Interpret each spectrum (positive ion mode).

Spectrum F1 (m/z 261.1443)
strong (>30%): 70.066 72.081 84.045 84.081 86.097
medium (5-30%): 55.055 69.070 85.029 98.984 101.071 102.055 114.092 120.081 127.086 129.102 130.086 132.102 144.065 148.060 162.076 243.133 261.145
[M+H]+ of C11H20N2O5; a weak lead is gamma-Glutamylleucine, CC(C)CC(NC(=O)CCC(N)C(=O)O)C(=O)O or something close to it. Likely class: Carboxylic acids and derivatives. Confidence 0.56. Retention time: 1.1 min.
Peak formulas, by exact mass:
- m/z 55.055 C4H7+
- m/z 69.070 C5H9+
- m/z 70.066 C4H8N+
- m/z 72.081 C4H10N+
- m/z 84.045 C4H6NO+
- m/z 84.081 C5H10N+
- m/z 85.029 C4H5O2+
- m/z 86.097 C5H12N+
- m/z 101.071 C4H9N2O+
- m/z 102.055 C4H8NO2+
- m/z 114.092 C6H12NO+
- m/z 120.081 C8H10N+
- m/z 127.086 C6H11N2O+
- m/z 129.102 C6H13N2O+
- m/z 130.086 C6H12NO2+
- m/z 132.102 C6H14NO2+
- m/z 144.065 C6H10NO3+
- m/z 148.060 C5H10NO4+
- m/z 162.076 C6H12NO4+ (C5H9NO lost)
- m/z 243.133 C11H19N2O4+ (H2O lost)
- m/z 261.145 C11H21N2O5+ (precursor)
Chance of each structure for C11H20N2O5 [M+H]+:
- gamma-Glutamylleucine, CC(C)CC(NC(=O)CCC(N)C(=O)O)C(=O)O 21%
- gamma-Glu-Ile, CCC(C)C(NC(=O)CCC(N)C(=O)O)C(=O)O 17%
- 2-[[(4S)-4-amino-4-carboxybutanoyl]amino]hexanoic acid, CCCCC(NC(=O)CCC(N)C(=O)O)C(=O)O 3%
- not listed 59%

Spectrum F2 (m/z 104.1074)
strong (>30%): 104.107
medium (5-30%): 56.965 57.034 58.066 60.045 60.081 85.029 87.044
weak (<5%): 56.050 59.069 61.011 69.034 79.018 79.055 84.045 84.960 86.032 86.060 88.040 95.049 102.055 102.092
Ion formula probably C5H14NO+. Confidence 0.83. Retention time: 0.9 min.
Peak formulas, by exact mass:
- m/z 56.050 C3H6N+ (C2H8O lost)
- m/z 57.034 C3H5O+ (C2H9N lost)
- m/z 58.066 C3H8N+ (C2H6O lost)
- m/z 60.045 C2H6NO+ (C3H8 lost)
- m/z 60.081 C3H10N+ (C2H4O lost)
- m/z 104.107 C5H14NO+ (precursor)

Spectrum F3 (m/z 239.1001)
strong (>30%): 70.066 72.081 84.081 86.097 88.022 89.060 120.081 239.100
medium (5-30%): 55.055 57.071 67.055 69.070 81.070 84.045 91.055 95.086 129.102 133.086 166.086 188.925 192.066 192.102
Low-mass fragments fit 89.060 C4H9O2+, 86.097 C5H12N+, 84.081 C5H10N+, 84.045 C4H6NO+, 81.070 C6H9+, 72.081 C4H10N+, 70.066 C4H8N+, 69.070 C5H9+, 67.055 C5H7+, 57.071 C4H9+, 55.055 C4H7+. Possible markers: 89.060 (polyethylene glycol unit), 86.097 (leucine or isoleucine immonium), 84.081 (lysine or pipecolate immonium). Retention time: 1.1 min.

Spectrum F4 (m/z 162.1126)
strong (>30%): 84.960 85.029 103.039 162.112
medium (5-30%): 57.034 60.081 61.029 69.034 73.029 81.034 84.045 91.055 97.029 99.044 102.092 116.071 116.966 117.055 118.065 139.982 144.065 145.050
Precursor loses C2H7N to 117.055, C2H6O to 116.071, C3H9N to 103.039, C2H4O2 to 102.092. Low-mass fragments fit 117.055 C5H9O3+, 116.071 C5H10NO2+, 103.039 C4H7O3+, 102.092 C5H12NO+, 73.029 C3H5O2+, 61.029 C2H5O2+, 60.081 C3H10N+, 57.034 C3H5O+. Retention time: 1.0 min.

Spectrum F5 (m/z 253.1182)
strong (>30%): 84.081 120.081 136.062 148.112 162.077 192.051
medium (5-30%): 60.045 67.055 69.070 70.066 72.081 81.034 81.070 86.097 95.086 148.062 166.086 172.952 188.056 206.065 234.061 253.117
[M+H]+ of C12H16N2O4; a weak lead is Ser-phe, NC(CO)C(=O)NC(Cc1ccccc1)C(=O)O or something close to it. Likely class: Carboxylic acids and derivatives. Confidence 0.56. Retention time: 1.0 min.
Peak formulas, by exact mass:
- m/z 60.045 C2H6NO+
- m/z 67.055 C5H7+
- m/z 69.070 C5H9+
- m/z 70.066 C4H8N+
- m/z 72.081 C4H10N+
- m/z 81.034 C5H5O+
- m/z 81.070 C6H9+
- m/z 84.081 C5H10N+
- m/z 86.097 C5H12N+
- m/z 95.086 C7H11+
- m/z 120.081 C8H10N+
- m/z 136.062 C4H10NO4+
- m/z 148.062 C5H10NO4+
- m/z 148.112 C10H14N+
- m/z 162.077 C6H12NO4+ (C6H5N lost)
- m/z 166.086 C9H12NO2+ (C3H5NO2 lost)
- m/z 253.117 C12H17N2O4+ (precursor)
Chance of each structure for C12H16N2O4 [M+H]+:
- Ser-phe, NC(CO)C(=O)NC(Cc1ccccc1)C(=O)O 56%
- not listed 44%

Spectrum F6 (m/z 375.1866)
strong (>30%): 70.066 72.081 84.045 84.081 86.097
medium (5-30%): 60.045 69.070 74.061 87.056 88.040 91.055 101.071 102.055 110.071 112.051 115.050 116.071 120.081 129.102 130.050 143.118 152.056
Ion C15H27N4O7+, likely [M+H]+ of C15H26N4O7; structure open. Confidence 0.78. Retention time: 1.0 min.
Peak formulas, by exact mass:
- m/z 60.045 C2H6NO+
- m/z 69.070 C5H9+
- m/z 70.066 C4H8N+
- m/z 72.081 C4H10N+
- m/z 74.061 C3H8NO+
- m/z 84.045 C4H6NO+
- m/z 84.081 C5H10N+
- m/z 86.097 C5H12N+
- m/z 87.056 C3H7N2O+
- m/z 88.040 C3H6NO2+
- m/z 91.055 C7H7+
- m/z 101.071 C4H9N2O+
- m/z 102.055 C4H8NO2+
- m/z 110.071 C5H8N3+
- m/z 112.051 C4H6N3O+
- m/z 115.050 C4H7N2O2+
- m/z 116.071 C5H10NO2+
- m/z 120.081 C8H10N+
- m/z 129.102 C6H13N2O+
- m/z 130.050 C5H8NO3+
- m/z 143.118 C7H15N2O+
- m/z 152.056 C4H10NO5+
Chance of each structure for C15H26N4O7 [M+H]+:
- Gln-Asp-Ile, CCC(C)C(NC(=O)C(CC(=O)O)NC(=O)C(N)CCC(N)=O)C(=O)O 7%
- Asn-Glu-Ile, CCC(C)C(NC(=O)C(CCC(=O)O)NC(=O)C(N)CC(N)=O)C(=O)O 3%
- not listed 90%

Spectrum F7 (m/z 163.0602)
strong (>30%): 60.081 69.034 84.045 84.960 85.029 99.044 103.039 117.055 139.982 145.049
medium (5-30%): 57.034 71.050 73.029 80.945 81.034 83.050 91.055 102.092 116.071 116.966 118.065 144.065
Precursor loses H2O to 145.049, CH2O2 to 117.055, C2H4O2 to 103.039, CH2O2 + H2O to 99.044. Low-mass fragments fit 117.055 C5H9O3+, 103.039 C4H7O3+, 99.044 C5H7O2+, 85.029 C4H5O2+, 84.045 C4H6NO+, 83.050 C5H7O+, 73.029 C3H5O2+, 71.050 C4H7O+, 69.034 C4H5O+, 57.034 C3H5O+. Possible markers: 85.029 (the acylcarnitine marker), 84.045 (glutamate or glutamine fragment). Retention time: 1.0 min.

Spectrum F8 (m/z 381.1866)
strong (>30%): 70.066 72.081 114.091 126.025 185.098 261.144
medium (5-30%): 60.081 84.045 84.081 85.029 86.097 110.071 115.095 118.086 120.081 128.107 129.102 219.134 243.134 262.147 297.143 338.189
Precursor loses C6H10O5 to 219.134. Low-mass fragments fit 120.081 C8H10N+, 118.086 C5H12NO2+, 110.071 C5H8N3+, 86.097 C5H12N+, 85.029 C4H5O2+, 84.081 C5H10N+, 84.045 C4H6NO+, 72.081 C4H10N+, 70.066 C4H8N+, 60.081 C3H10N+. Possible markers: 84.081 (lysine or pipecolate immonium), 70.066 (proline immonium). Retention time: 1.0 min.

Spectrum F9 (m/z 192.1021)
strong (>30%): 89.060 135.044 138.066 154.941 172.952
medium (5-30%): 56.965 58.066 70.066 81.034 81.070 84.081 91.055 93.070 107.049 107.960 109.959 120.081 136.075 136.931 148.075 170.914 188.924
Ion formula probably C11H14NO2+. Confidence 0.73. Retention time: 1.0 min.
Peak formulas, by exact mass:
- m/z 58.066 C3H8N+
- m/z 70.066 C4H8N+
- m/z 81.034 C5H5O+
- m/z 81.070 C6H9+
- m/z 84.081 C5H10N+
- m/z 91.055 C7H7+
- m/z 93.070 C7H9+ (C4H5NO2 lost)
- m/z 107.049 C7H7O+ (C4H7NO lost)
- m/z 120.081 C8H10N+ (C3H4O2 lost)
- m/z 135.044 C8H7O2+ (C3H7N lost)
- m/z 136.075 C8H10NO+ (C3H4O lost)
- m/z 148.075 C9H10NO+ (C2H4O lost)

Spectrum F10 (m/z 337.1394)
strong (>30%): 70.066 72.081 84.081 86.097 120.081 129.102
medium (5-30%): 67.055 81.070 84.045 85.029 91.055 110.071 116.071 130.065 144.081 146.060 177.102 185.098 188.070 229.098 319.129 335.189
Ion formula probably C16H21N2O6+. Confidence 0.55. Retention time: 1.0 min.
Peak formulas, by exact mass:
- m/z 67.055 C5H7+
- m/z 70.066 C4H8N+
- m/z 72.081 C4H10N+
- m/z 81.070 C6H9+
- m/z 84.045 C4H6NO+
- m/z 84.081 C5H10N+
- m/z 85.029 C4H5O2+
- m/z 86.097 C5H12N+
- m/z 91.055 C7H7+
- m/z 116.071 C5H10NO2+
- m/z 120.081 C8H10N+
- m/z 129.102 C6H13N2O+
- m/z 130.065 C9H8N+
- m/z 144.081 C10H10N+
- m/z 146.060 C9H8NO+
- m/z 177.102 C10H13N2O+
- m/z 188.070 C11H10NO2+
- m/z 229.098 C13H13N2O2+
- m/z 319.129 C16H19N2O5+ (H2O lost)

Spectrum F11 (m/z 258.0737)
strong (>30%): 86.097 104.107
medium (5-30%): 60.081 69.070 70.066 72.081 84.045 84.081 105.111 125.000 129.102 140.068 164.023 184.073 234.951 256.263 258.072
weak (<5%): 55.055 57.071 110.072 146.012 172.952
The ion is C12H13NNaO4+. This ion alone may not settle the call. Retention time: 0.9 min.

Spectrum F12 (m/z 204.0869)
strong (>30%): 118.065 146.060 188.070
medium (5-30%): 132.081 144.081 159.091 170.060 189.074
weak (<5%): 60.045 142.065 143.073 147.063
No confident match or formula. Retention time: 1.1 min.

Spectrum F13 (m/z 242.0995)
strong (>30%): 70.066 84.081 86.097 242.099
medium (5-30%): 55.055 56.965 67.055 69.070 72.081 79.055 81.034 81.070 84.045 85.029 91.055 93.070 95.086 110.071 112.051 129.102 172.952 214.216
Ion C9H17NNaO5+, likely [M+Na]+ of C9H17NO5; structure open. Confidence 0.82. Retention time: 1.1 min.
Peak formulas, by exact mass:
- m/z 55.055 C4H7+
- m/z 67.055 C5H7+
- m/z 69.070 C5H9+
- m/z 70.066 C4H8N+
- m/z 72.081 C4H10N+
- m/z 79.055 C6H7+
- m/z 81.034 C5H5O+
- m/z 81.070 C6H9+
- m/z 84.045 C4H6NO+
- m/z 84.081 C5H10N+
- m/z 85.029 C4H5O2+
- m/z 86.097 C5H12N+
- m/z 91.055 C7H7+
- m/z 93.070 C7H9+
- m/z 95.086 C7H11+
- m/z 242.099 C9H17NNaO5+ (precursor)
Chance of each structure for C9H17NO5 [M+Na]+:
- pantothenic acid, CC(C)(CO)C(O)C(=O)NCCC(=O)O 18%
- not listed 82%

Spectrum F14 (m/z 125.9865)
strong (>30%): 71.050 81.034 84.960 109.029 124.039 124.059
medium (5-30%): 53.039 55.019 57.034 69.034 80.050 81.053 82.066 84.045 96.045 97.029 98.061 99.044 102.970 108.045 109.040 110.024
No annotation. Retention time: 1.1 min.

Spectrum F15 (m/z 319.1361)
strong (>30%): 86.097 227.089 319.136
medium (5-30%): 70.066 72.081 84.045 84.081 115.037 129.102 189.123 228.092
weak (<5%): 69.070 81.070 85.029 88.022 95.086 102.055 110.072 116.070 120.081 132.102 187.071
Low-mass fragments fit 120.081 C8H10N+, 116.070 C5H10NO2+, 102.055 C4H8NO2+, 95.086 C7H11+, 86.097 C5H12N+, 85.029 C4H5O2+, 84.081 C5H10N+, 84.045 C4H6NO+, 81.070 C6H9+, 72.081 C4H10N+, 70.066 C4H8N+, 69.070 C5H9+. Possible markers: 86.097 (leucine or isoleucine immonium), 84.081 (lysine or pipecolate immonium), 84.045 (glutamate or glutamine fragment). Retention time: 1.1 min.

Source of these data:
Source: Mus musculus
Acquired on: Q Exactive Plus
Strain: C3H/HeJ
Material: liver
Health: acute Chagas disease
Treatment: infected, benznidazole
Method: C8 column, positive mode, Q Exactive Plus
Time: 17 days after infection
Title: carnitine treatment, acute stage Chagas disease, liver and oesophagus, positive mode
